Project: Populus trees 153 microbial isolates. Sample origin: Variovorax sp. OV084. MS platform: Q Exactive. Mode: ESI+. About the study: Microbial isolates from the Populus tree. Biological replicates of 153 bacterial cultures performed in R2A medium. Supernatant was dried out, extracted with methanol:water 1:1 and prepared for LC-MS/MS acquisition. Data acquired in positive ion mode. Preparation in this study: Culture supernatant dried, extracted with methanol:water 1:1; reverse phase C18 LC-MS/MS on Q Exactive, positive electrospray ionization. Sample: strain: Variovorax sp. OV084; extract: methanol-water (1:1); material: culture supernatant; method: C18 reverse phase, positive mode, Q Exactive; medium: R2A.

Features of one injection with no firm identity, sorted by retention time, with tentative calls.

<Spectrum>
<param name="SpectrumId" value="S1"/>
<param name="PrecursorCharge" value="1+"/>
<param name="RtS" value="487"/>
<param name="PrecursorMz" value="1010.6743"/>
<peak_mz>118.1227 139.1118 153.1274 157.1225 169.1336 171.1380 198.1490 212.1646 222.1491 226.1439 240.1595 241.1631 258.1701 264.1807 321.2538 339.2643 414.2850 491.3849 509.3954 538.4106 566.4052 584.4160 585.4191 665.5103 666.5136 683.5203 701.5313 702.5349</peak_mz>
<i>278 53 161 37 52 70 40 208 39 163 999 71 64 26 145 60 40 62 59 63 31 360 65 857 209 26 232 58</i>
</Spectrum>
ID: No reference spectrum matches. Formula: undetermined. Low-mass fragments fit 171.1380 C10H19O2+, 169.1336 C9H17N2O+, 153.1274 C10H17O+, 139.1118 C9H15O+, 118.1227 C6H16NO+.

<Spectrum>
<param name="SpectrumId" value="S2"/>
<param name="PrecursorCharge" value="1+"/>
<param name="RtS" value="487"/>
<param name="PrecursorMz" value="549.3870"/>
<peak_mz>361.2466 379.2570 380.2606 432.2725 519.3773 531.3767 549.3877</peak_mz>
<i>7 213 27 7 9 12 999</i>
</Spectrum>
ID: Tentative composition C29H54N2NaO6+. Likely class: Carboxylic acids and derivatives. Estimated probability 0.62.
Annotated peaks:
- 379.2570 C19H36N2NaO4+
- 519.3773 C28H52N2NaO5+
- 531.3767 C29H52N2NaO5+
- 549.3877 C29H54N2NaO6+ (precursor)

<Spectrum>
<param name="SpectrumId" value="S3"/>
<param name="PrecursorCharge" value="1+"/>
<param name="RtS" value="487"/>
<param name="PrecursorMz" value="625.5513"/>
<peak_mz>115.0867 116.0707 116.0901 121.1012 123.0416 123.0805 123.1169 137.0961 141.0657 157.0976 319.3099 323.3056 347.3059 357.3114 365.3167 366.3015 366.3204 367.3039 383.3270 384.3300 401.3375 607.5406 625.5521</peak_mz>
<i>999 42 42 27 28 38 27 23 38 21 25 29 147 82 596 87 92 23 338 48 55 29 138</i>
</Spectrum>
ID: Likely formula C37H72N2O5 ([M+H]+, ion C37H73N2O5+). Likely class: Carboxylic acids and derivatives. Estimated probability 1.00.
Ranked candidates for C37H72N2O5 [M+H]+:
- Ornithine-containing lipid, CC(C)CCCCCCCCCCCC(=O)OC(CCCCCCCCCCCC(C)C)CC(=O)NC(CCCN)C(=O)O 13%
- not listed 87%
Annotated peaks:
- 115.0867 C5H11N2O+
- 116.0707 C5H10NO2+
- 357.3114 C20H41N2O3+
- 365.3167 C22H41N2O2+
- 366.3015 C22H40NO3+
- 383.3270 C22H43N2O3+
- 401.3375 C22H45N2O4+
- 625.5521 C37H73N2O5+ (precursor)

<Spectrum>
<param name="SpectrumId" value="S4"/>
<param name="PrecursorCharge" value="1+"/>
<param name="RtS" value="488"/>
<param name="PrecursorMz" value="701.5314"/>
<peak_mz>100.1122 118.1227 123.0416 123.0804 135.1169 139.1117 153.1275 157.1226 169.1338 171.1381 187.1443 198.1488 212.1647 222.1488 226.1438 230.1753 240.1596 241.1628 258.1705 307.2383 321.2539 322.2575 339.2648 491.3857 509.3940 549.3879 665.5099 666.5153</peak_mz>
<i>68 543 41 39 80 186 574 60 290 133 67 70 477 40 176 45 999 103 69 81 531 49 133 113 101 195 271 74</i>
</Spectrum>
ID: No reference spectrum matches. Ranked ion formulas (unconfirmed): C38H73N2O9+, score 0.18. Precursor loses 2 H2O to 665.5099. Low-mass fragments fit 171.1381 C10H19O2+, 169.1338 C9H17N2O+, 157.1226 C9H17O2+, 153.1275 C10H17O+, 139.1117 C9H15O+, 135.1169 C10H15+, 118.1227 C6H16NO+, 100.1122 C6H14N+.

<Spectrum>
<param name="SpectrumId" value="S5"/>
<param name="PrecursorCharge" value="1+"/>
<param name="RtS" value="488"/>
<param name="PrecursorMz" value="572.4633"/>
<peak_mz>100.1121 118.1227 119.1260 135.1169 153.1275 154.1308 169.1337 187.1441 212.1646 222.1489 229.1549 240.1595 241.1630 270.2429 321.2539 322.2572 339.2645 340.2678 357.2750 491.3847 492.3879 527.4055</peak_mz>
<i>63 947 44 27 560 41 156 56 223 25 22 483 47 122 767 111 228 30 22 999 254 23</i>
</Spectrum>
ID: Tentative composition C31H62N3O6+. Estimated probability 0.75.
Annotated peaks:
- 100.1121 C6H14N+
- 118.1227 C6H16NO+
- 153.1275 C10H17O+
- 169.1337 C9H17N2O+
- 187.1441 C9H19N2O2+
- 212.1646 C12H22NO2+
- 240.1595 C13H22NO3+
- 270.2429 C16H32NO2+
- 339.2645 C19H35N2O3+
- 491.3847 C29H51N2O4+

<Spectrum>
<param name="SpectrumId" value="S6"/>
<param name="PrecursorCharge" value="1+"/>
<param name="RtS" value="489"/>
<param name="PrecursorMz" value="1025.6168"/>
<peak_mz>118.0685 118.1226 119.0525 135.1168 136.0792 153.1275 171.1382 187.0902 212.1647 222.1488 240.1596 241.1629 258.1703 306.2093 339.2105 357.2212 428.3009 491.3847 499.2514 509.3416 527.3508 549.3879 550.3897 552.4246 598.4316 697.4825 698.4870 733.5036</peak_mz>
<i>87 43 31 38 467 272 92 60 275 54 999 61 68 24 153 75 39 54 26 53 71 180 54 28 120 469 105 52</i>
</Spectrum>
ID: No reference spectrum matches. Formula: undetermined. Low-mass fragments fit 171.1382 C10H19O2+, 153.1275 C10H17O+.

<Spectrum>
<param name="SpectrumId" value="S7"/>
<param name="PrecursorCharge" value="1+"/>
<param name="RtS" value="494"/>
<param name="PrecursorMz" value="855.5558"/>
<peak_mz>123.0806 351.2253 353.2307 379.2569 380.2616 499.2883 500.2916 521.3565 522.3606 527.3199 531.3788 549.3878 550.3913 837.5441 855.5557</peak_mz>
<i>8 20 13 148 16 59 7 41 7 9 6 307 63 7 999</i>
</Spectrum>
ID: Likely formula C43H80N2O13 ([M+Na]+, ion C43H80N2NaO13+). Another ion of the same compound would help confirm this. Estimated probability 0.81.
Annotated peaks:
- 351.2253 C17H32N2NaO4+
- 353.2307 C18H34NaO5+
- 379.2569 C19H36N2NaO4+
- 521.3565 C27H50N2NaO6+
- 549.3878 C29H54N2NaO6+
- 855.5557 C43H80N2NaO13+ (precursor)

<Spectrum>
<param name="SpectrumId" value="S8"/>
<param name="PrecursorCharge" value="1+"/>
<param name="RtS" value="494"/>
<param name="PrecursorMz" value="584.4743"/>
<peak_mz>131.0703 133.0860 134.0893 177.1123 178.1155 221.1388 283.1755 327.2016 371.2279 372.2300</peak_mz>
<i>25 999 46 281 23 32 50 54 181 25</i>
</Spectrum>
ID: Tentative composition C30H66NO9+. Likely class: Organooxygen compounds. Estimated probability 0.66.
Ranked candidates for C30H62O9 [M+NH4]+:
- CCCCCCCCCCCCCCOCCOCCOCCOCCOCCOCCOCCOCCO 47%
- not listed 53%
Annotated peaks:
- 133.0860 C6H13O3+
- 177.1123 C8H17O4+
- 283.1755 C12H27O7+
- 327.2016 C14H31O8+
- 371.2279 C16H35O9+
